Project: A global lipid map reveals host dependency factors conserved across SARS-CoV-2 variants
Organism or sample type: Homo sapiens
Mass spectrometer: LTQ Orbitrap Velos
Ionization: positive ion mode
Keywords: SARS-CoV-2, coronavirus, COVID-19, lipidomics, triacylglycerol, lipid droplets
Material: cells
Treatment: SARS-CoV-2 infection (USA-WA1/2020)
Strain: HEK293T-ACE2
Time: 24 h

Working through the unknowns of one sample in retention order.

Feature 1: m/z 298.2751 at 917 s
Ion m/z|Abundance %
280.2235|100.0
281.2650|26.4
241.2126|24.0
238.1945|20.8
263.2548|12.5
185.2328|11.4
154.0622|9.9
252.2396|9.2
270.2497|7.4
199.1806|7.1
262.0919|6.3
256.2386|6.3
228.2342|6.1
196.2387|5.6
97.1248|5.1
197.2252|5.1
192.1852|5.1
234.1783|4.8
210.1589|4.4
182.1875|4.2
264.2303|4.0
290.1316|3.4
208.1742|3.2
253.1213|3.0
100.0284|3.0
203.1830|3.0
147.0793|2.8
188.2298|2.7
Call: Best ion formula, uncertain: C18H36NO2+. Much of the strong signal is not assigned to this ion.

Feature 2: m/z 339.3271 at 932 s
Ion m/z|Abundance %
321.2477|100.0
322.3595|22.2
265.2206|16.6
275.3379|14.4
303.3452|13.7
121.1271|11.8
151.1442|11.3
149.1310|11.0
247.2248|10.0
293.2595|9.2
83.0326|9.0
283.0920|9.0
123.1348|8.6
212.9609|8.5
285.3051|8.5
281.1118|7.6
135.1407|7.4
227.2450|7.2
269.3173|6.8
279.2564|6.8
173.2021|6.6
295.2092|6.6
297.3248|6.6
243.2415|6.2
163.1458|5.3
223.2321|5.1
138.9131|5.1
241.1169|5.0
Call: The ion is C22H43O2+. A better scan would help confirm this. Much of the strong signal is not assigned to this ion.

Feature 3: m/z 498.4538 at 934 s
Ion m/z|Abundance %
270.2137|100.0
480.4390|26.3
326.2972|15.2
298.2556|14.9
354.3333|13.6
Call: The ion is C30H60NO4+. A better scan would help confirm this. Much of the strong signal is not assigned to this ion.

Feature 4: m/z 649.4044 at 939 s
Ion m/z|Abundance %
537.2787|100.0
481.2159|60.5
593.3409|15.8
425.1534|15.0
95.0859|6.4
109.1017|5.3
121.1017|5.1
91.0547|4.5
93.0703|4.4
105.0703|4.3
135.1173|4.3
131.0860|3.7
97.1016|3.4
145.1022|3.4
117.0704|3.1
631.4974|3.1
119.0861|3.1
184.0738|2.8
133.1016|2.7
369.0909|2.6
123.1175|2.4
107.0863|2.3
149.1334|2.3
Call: Losses from the precursor: C4H8 to 593.3409. Small ions: 121.1017 C9H13+, 109.1017 C8H13+, 95.0859 C7H11+.

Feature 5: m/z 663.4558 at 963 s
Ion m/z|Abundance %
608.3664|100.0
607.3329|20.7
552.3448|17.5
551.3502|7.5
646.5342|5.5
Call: The ion is C42H64O4P+. A better scan would help confirm this. Much of the strong signal is not assigned to this ion.

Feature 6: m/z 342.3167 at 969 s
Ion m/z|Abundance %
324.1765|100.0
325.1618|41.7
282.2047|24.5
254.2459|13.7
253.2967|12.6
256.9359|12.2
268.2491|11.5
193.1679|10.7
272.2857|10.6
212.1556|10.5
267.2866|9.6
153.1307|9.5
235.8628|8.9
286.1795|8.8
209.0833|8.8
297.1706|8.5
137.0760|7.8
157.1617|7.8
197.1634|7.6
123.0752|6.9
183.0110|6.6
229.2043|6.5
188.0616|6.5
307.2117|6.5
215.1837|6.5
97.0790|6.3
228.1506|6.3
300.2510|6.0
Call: No annotation.

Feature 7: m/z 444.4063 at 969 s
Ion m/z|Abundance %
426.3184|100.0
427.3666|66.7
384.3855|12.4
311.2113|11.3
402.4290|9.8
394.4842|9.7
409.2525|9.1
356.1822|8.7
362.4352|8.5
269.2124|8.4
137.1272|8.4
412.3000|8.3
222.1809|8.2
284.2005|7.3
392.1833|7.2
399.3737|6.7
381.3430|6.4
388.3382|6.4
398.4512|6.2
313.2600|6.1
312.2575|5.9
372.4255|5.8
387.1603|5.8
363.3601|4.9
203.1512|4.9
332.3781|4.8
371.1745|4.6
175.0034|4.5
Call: Best ion formula, uncertain: C26H54NO4+.

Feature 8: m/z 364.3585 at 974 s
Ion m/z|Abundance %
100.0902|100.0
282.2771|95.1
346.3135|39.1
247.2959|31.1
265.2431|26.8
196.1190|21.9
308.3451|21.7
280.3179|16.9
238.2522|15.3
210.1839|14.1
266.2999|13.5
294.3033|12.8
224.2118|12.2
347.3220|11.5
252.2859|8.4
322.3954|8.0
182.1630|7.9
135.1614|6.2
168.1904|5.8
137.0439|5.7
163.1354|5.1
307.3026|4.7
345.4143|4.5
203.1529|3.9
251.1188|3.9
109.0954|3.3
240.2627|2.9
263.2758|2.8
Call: The ion is C24H46NO+. A better scan would help confirm this. Much of the strong signal is not assigned to this ion.

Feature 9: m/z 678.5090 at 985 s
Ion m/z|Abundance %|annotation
184.0144|100.0|
661.3904|97.8|
185.0851|13.1|C12H11NO+•
623.3450|12.6|
605.3346|9.4|
607.4036|4.5|
662.2241|3.7|
Call: Probably PC 28:0, C36H72NO8P, as [M+H]+. Confidence 0.72.

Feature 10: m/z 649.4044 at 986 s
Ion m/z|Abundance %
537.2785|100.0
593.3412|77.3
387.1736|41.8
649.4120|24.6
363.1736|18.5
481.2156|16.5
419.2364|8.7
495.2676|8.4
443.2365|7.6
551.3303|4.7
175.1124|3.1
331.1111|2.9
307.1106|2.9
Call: Losses from the precursor: C4H8 to 593.3412. Candidate ion formulas, none certain: C40H58O5P+ (96% of fragment height).

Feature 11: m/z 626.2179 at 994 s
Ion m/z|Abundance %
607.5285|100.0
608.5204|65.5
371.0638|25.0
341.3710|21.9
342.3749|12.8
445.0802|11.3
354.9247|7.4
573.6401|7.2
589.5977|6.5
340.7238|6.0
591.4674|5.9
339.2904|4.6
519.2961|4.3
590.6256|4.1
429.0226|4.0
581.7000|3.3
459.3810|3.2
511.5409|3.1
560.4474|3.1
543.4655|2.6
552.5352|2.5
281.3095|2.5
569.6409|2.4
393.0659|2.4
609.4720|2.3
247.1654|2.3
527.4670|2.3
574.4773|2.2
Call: Reads as siloxane background ion. A better scan would help confirm this. Confidence 0.93.

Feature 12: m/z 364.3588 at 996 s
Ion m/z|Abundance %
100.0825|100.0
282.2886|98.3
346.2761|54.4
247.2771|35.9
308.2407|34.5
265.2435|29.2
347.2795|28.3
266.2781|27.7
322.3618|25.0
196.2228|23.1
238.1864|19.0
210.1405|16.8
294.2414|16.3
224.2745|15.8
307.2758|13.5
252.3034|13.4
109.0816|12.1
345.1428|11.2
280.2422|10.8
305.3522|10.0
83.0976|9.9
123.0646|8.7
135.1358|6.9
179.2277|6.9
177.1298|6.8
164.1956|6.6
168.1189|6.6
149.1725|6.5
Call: The ion is C24H46NO+. A better scan would help confirm this. Much of the strong signal is not assigned to this ion.

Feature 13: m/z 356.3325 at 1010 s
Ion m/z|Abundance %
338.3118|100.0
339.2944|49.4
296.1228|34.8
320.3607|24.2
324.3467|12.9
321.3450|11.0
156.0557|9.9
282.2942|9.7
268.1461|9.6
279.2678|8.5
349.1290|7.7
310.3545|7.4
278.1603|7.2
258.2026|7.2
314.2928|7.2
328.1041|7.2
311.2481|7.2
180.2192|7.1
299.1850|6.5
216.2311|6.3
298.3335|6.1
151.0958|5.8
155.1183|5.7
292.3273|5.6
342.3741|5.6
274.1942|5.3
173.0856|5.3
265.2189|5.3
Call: Small ions: 156.0557 C9H6N3+, 155.1183 C8H15N2O+.

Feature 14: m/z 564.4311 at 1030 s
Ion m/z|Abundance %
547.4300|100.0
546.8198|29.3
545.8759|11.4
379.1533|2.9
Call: The ion is C30H62NO6S+. A better scan would help confirm this. Confidence 0.90.

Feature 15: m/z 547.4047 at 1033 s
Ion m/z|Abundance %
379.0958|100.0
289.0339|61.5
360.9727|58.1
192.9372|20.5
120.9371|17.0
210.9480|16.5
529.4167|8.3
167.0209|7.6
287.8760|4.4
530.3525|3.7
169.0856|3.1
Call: Best ion formula, uncertain: C30H59O6S+. A better scan would help confirm this. Much of the strong signal is not assigned to this ion.

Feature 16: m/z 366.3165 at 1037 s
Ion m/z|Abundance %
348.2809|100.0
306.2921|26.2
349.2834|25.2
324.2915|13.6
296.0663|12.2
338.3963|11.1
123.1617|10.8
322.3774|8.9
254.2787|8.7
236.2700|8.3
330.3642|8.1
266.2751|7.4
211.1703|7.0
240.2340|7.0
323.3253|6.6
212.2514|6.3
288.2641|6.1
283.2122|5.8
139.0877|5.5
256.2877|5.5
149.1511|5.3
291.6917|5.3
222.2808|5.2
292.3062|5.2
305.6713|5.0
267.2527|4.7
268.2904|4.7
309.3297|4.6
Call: Best ion formula, uncertain: C26H40N+.

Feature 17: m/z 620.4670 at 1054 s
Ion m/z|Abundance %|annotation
368.1988|100.0|C23H28O4+•
106.0656|23.6|
104.1075|20.6|
100.1125|13.9|
286.1202|12.1|C17H18O4+•
150.0557|10.9|C8H8NO2+
219.1506|7.7|
152.0714|7.3|C8H10NO2+
324.2090|7.0|
243.1141|5.5|
132.0451|5.1|
184.0744|3.9|
269.0938|2.2|
Call: Best ion formula, uncertain: C40H62NO4+. A better scan would help confirm this. Confidence 0.58.

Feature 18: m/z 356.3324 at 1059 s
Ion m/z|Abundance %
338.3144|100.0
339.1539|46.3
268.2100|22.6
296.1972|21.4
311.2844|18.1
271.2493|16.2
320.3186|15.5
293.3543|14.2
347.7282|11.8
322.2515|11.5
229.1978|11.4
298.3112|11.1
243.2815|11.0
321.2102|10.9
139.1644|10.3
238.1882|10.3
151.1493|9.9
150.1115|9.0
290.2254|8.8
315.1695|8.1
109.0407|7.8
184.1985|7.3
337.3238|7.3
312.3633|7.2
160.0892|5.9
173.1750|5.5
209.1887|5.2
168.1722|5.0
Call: Small ions: 151.1493 C11H19+, 109.0407 C5H5N2O+.

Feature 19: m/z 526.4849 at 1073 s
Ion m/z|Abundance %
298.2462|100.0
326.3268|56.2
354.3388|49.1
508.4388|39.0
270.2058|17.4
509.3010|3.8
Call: The ion is C32H64NO4+. A better scan would help confirm this. Much of the strong signal is not assigned to this ion.
